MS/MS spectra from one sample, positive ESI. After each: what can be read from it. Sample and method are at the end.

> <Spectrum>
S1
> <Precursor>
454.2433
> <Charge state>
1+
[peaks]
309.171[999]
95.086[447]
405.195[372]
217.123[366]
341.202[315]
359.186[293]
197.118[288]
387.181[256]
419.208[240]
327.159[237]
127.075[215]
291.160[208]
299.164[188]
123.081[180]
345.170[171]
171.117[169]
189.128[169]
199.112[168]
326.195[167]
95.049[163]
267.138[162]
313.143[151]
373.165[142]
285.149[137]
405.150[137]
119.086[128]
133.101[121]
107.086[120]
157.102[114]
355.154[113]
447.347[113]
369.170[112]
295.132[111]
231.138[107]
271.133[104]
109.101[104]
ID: Small ions: 171.117 C13H15+, 157.102 C12H13+, 133.101 C10H13+, 127.075 C7H11O2+, 123.081 C8H11O+, 119.086 C9H11+, 109.101 C8H13+, 107.086 C8H11+, 95.086 C7H11+, 95.049 C6H7O+. No confident formula. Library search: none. RT 9.0 min.

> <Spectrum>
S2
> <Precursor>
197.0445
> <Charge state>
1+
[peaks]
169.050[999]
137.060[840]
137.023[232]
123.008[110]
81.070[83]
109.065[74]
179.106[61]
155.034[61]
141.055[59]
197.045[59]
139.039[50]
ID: Small ions: 169.050 C8H9O4+, 155.034 C7H7O4+, 141.055 C7H9O3+, 139.039 C7H7O3+, 109.065 C7H9O+. No confident formula. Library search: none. RT 4.3 min.

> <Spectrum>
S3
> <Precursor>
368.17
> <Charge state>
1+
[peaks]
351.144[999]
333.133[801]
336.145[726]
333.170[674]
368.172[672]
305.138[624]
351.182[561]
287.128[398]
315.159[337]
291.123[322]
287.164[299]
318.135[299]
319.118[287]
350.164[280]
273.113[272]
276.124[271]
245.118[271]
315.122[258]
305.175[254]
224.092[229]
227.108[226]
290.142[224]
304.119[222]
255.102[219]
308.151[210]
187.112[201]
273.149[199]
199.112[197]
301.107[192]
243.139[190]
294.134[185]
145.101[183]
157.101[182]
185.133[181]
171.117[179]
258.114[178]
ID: Small ions: 171.117 C13H15+, 157.101 C12H13+, 145.101 C11H13+. No confident formula. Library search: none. RT 6.0 min.

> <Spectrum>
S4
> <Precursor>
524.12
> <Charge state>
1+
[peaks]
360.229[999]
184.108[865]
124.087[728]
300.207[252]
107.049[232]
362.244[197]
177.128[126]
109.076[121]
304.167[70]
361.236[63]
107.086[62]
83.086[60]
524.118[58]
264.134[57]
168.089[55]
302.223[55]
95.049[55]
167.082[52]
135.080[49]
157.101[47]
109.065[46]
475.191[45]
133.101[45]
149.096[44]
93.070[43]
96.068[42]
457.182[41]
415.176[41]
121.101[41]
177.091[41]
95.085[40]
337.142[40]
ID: Small ions: 167.082 C8H11N2O2+, 124.087 C6H10N3+, 109.076 C6H9N2+, 107.086 C8H11+, 107.049 C7H7O+, 95.049 C6H7O+, 83.086 C6H11+. No confident formula. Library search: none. RT 9.0 min.

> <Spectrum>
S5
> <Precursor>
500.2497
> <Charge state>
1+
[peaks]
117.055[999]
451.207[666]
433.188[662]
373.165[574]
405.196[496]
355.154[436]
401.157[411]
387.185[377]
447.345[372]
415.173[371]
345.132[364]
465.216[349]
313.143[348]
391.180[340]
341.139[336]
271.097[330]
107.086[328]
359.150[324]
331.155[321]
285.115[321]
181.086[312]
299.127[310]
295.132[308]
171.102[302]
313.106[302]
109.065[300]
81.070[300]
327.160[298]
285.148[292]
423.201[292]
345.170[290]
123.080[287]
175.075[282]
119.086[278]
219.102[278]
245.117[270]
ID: Small ions: 171.102 C9H15O3+, 123.080 C8H11O+, 119.086 C9H11+, 117.055 C5H9O3+, 109.065 C7H9O+, 107.086 C8H11+, 81.070 C6H9+. No confident formula. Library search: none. RT 8.3 min.

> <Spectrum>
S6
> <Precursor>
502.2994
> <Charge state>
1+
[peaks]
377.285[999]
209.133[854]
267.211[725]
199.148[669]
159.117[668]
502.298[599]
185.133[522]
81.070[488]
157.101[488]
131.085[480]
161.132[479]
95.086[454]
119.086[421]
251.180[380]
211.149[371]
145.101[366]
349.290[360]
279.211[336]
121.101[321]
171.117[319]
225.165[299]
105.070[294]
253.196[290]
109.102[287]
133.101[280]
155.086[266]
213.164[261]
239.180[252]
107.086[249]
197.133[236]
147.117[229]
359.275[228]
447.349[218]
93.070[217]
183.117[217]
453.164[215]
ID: Small ions: 171.117 C13H15+, 161.132 C12H17+, 159.117 C12H15+, 157.101 C12H13+, 155.086 C12H11+, 147.117 C11H15+, 145.101 C11H13+, 133.101 C10H13+, 131.085 C10H11+, 121.101 C9H13+, 119.086 C9H11+, 109.102 C8H13+, 107.086 C8H11+, 105.070 C8H9+, 95.086 C7H11+, 93.070 C7H9+, 81.070 C6H9+. No confident formula. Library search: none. RT 8.8 min.

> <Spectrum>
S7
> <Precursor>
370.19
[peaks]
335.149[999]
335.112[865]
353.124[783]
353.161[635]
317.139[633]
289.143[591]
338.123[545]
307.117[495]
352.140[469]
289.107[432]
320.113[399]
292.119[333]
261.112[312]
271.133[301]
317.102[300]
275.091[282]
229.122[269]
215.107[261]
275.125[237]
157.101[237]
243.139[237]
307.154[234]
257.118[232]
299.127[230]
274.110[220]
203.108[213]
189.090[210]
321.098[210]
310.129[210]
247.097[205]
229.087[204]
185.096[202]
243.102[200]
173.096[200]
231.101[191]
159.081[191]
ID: Reads as calcium adduct ion (CaC17H32NO5+). RT 4.5 min.

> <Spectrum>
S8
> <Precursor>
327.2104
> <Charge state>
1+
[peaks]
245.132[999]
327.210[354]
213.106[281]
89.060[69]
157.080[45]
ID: Small ions: 89.060 C4H9O2+. No confident formula. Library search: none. RT 6.6 min.

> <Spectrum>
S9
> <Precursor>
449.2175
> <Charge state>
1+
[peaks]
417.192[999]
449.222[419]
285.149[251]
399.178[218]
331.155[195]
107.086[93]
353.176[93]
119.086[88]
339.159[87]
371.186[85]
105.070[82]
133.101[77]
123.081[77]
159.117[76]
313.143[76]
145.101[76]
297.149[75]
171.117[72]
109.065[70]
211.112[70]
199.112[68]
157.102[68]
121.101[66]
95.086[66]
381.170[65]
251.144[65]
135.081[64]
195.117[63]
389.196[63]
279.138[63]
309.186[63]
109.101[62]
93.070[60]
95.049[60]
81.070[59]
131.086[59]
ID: Small ions: 171.117 C13H15+, 159.117 C12H15+, 157.102 C12H13+, 145.101 C11H13+, 135.081 C9H11O+, 133.101 C10H13+, 131.086 C10H11+, 123.081 C8H11O+, 121.101 C9H13+, 119.086 C9H11+, 109.101 C8H13+, 109.065 C7H9O+, 107.086 C8H11+, 105.070 C8H9+, 95.086 C7H11+, 95.049 C6H7O+, 93.070 C7H9+, 81.070 C6H9+. No confident formula. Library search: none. RT 9.4 min.

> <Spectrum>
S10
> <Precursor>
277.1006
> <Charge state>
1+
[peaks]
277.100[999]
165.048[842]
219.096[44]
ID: No confident formula. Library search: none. RT 4.8 min.

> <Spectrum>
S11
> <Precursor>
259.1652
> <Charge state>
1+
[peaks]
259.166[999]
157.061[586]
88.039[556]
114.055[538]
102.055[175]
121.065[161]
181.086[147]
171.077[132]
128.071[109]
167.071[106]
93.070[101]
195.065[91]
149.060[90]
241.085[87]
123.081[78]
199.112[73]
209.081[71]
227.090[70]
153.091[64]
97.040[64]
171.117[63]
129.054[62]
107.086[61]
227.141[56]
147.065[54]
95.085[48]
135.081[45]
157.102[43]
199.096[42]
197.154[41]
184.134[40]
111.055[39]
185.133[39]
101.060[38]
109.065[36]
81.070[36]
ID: Small ions: 171.077 C7H11N2O3+, 157.061 C6H9N2O3+, 153.091 C9H13O2+, 147.065 C6H11O4+, 135.081 C9H11O+, 129.054 C6H9O3+, 128.071 C6H10NO2+, 123.081 C8H11O+, 121.065 C8H9O+, 114.055 C5H8NO2+, 111.055 C5H7N2O+, 109.065 C7H9O+, 107.086 C8H11+, 102.055 C4H8NO2+, 101.060 C5H9O2+, 97.040 C4H5N2O+, 95.085 C7H11+, 93.070 C7H9+, 88.039 C3H6NO2+, 81.070 C6H9+. No confident formula. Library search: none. RT 6.2 min.

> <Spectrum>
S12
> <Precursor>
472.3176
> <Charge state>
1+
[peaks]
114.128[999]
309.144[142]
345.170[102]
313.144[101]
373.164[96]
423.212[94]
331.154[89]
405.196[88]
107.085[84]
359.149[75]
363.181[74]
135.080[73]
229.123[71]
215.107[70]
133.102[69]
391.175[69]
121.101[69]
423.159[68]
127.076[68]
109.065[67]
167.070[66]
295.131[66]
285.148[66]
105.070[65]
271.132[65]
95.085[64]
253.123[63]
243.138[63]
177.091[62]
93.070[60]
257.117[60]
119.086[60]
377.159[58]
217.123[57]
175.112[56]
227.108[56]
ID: Small ions: 167.070 C9H11O3+, 135.080 C9H11O+, 133.102 C10H13+, 127.076 C7H11O2+, 121.101 C9H13+, 119.086 C9H11+, 114.128 C7H16N+, 109.065 C7H9O+, 107.085 C8H11+, 105.070 C8H9+, 95.085 C7H11+, 93.070 C7H9+. No confident formula. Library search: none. RT 9.2 min.

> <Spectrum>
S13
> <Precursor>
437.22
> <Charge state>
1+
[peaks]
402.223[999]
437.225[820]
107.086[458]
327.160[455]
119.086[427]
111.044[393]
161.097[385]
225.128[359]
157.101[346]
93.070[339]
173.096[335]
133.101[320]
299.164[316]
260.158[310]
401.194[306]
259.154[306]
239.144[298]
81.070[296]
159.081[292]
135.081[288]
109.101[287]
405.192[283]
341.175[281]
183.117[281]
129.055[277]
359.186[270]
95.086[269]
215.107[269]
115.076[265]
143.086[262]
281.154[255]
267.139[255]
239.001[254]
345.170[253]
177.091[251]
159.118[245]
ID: Small ions: 157.101 C12H13+, 143.086 C11H11+, 135.081 C9H11O+, 133.101 C10H13+, 129.055 C6H9O3+, 119.086 C9H11+, 115.076 C6H11O2+, 111.044 C6H7O2+, 109.101 C8H13+, 107.086 C8H11+, 95.086 C7H11+, 93.070 C7H9+, 81.070 C6H9+. No confident formula. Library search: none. RT 9.3 min.

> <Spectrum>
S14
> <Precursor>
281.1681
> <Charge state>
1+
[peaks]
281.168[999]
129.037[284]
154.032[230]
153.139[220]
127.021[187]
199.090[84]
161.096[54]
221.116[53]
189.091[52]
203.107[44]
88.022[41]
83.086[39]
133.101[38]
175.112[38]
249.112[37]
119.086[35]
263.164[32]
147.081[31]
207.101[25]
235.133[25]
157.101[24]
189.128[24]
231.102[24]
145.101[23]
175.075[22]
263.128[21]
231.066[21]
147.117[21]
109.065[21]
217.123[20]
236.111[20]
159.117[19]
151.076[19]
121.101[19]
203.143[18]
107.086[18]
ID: Small ions: 159.117 C12H15+, 153.139 C9H17N2+, 147.117 C11H15+, 145.101 C11H13+, 133.101 C10H13+, 121.101 C9H13+, 119.086 C9H11+, 109.065 C7H9O+, 107.086 C8H11+, 83.086 C6H11+. No confident formula. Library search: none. RT 7.7 min.

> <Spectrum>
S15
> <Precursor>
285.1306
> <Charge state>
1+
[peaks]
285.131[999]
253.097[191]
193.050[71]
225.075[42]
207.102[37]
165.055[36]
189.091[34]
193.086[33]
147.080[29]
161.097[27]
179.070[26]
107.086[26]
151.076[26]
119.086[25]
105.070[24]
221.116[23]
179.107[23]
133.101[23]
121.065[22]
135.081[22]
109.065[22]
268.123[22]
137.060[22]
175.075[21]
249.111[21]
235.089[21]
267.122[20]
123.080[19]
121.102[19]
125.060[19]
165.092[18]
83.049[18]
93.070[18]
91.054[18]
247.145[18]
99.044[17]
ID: Small ions: 135.081 C9H11O+, 133.101 C10H13+, 121.102 C9H13+, 121.065 C8H9O+, 119.086 C9H11+, 109.065 C7H9O+, 107.086 C8H11+, 105.070 C8H9+, 99.044 C5H7O2+, 93.070 C7H9+, 91.054 C7H7+, 83.049 C5H7O+. No confident formula. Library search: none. RT 4.5 min.

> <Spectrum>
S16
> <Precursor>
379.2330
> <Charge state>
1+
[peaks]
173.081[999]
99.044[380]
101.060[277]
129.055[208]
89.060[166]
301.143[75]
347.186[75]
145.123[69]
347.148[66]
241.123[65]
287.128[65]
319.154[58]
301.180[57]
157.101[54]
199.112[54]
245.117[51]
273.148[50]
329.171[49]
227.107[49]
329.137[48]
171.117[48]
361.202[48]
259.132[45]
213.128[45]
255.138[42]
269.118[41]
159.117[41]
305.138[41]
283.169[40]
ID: Small ions: 173.081 C8H13O4+, 157.101 C12H13+, 145.123 C8H17O2+, 129.055 C6H9O3+, 101.060 C5H9O2+, 99.044 C5H7O2+, 89.060 C4H9O2+. No confident formula. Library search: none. RT 8.7 min.

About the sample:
Source given for the study: environmental samples
Instrument: Q Exactive
Preparation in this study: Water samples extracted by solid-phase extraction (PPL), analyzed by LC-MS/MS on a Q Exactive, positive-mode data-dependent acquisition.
Extract: solid-phase extraction (PPL)
Setting: coral reef, Moorea
Material: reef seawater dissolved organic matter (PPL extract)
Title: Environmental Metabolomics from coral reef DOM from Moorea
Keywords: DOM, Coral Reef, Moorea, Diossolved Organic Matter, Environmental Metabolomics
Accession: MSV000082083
